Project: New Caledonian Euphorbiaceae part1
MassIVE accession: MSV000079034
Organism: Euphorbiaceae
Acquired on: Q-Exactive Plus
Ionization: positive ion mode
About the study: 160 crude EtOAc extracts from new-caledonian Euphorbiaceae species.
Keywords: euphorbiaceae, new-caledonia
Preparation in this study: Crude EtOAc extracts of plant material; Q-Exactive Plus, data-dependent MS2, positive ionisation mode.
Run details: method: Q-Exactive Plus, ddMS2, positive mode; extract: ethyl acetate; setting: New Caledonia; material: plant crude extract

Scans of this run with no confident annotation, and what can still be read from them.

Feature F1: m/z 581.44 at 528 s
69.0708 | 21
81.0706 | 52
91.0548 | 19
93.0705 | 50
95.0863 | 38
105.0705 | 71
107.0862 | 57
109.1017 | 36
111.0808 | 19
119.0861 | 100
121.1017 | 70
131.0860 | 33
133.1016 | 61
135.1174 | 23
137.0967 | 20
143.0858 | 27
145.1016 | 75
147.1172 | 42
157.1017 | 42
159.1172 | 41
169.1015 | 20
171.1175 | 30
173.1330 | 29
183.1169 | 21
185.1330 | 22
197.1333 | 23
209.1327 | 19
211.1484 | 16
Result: Low-mass fragments fit 173.1330 C13H17+, 171.1175 C13H15+, 169.1015 C13H13+, 159.1172 C12H15+, 157.1017 C12H13+, 147.1172 C11H15+, 145.1016 C11H13+, 143.0858 C11H11+, 137.0967 C9H13O+, 131.0860 C10H11+, 119.0861 C9H11+, 111.0808 C7H11O+, 109.1017 C8H13+, 107.0862 C8H11+, 105.0705 C8H9+, 93.0705 C7H9+, 91.0548 C7H7+, 81.0706 C6H9+.

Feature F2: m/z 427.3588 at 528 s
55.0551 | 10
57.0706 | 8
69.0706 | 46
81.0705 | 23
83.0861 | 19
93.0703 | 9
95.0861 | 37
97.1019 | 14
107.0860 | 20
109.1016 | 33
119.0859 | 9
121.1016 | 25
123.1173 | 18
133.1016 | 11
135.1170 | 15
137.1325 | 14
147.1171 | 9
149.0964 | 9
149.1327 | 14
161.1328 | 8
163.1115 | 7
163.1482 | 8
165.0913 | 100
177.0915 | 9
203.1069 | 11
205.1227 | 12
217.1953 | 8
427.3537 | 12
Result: Low-mass fragments fit 163.1482 C12H19+, 161.1328 C12H17+, 149.1327 C11H17+, 149.0964 C10H13O+, 147.1171 C11H15+, 137.1325 C10H17+, 123.1173 C9H15+, 119.0859 C9H11+, 109.1016 C8H13+, 107.0860 C8H11+, 97.1019 C7H13+, 95.0861 C7H11+, 93.0703 C7H9+, 83.0861 C6H11+, 81.0705 C6H9+, 69.0706 C5H9+.

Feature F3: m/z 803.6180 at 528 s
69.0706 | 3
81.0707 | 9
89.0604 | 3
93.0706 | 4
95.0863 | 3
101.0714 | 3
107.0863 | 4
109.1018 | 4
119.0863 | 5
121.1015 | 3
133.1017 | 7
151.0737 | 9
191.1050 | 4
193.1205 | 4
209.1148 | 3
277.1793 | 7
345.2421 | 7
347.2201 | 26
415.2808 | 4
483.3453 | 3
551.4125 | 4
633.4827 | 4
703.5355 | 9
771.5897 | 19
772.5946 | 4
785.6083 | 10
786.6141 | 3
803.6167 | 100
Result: Low-mass fragments fit 119.0863 C9H11+, 109.1018 C8H13+, 101.0714 C4H9N2O+, 89.0604 C4H9O2+.
